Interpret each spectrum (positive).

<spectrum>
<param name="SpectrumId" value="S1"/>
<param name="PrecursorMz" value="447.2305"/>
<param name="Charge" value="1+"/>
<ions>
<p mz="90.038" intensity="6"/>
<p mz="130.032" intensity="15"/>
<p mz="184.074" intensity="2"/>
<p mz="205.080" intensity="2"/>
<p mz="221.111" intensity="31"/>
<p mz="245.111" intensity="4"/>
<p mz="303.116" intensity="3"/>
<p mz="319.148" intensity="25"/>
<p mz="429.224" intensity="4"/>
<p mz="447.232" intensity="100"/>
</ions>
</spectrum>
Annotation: Tentative formulas, best first: C24H35N2O4S+ 0.81. If right, neutral C24H34N2O4S, [M+H]+. Under C24H35N2O4S+: fragments: 429.224 C24H33N2O3S+, 319.148 C17H23N2O2S+, 303.116 C16H19N2O2S+, 245.111 C14H17N2S+, 221.111 C12H17N2S+, 205.080 C11H13N2S+, 130.032 C5H8NOS+, 90.038 C3H8NS+. Neutral losses: H2O to 429.224. RT = 2.6 min

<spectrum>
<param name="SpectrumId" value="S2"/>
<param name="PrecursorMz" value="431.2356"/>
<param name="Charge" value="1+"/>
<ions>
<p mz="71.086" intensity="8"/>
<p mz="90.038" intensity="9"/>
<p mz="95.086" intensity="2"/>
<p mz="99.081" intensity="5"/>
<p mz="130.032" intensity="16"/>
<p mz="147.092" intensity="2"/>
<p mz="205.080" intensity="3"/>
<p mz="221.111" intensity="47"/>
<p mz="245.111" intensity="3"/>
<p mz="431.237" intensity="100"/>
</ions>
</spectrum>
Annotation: Tentative formulas, best first: C24H35N2O3S+ 0.83. If right, neutral C24H34N2O3S, [M+H]+. Under C24H35N2O3S+: assigned ions: 245.111 C14H17N2S+, 221.111 C12H17N2S+, 205.080 C11H13N2S+, 147.092 C9H11N2+, 130.032 C5H8NOS+, 99.081 C6H11O+, 95.086 C7H11+, 90.038 C3H8NS+, 71.086 C5H11+. RT = 2.6 min

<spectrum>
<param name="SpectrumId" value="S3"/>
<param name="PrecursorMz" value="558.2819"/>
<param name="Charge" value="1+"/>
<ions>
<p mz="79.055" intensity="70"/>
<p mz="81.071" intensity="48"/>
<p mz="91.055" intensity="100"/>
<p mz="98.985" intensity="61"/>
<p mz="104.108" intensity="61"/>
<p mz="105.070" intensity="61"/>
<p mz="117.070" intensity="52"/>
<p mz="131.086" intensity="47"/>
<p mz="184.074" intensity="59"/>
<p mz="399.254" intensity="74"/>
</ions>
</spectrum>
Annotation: Tentative formulas, best first: C27H45NO9P+ 0.78. If right, neutral C27H44NO9P, [M+H]+. Under C27H45NO9P+: peaks explained: 184.074 C5H15NO4P+, 131.086 C10H11+, 117.070 C9H9+, 105.070 C8H9+, 104.108 C5H14NO+, 98.985 H4O4P+, 91.055 C7H7+, 81.071 C6H9+, 79.055 C6H7+. RT = 2.6 min

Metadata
Organism: Mus musculus
Acquired on: Q Exactive Plus
Study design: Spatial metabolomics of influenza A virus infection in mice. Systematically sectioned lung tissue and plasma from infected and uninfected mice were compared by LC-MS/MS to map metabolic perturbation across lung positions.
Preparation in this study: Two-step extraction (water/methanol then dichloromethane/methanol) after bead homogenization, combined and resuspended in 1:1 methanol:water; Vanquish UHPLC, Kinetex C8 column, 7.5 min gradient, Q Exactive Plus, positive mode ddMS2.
Run details: method: C8 reverse phase, positive polarity, ddMS2, Q Exactive Plus; extract: methanol-water then dichloromethane-methanol; treatment: influenza A virus infection; material: lung tissue; latitude and longitude as deposited: 35.19 N, 97.44 W; health: influenza
Title: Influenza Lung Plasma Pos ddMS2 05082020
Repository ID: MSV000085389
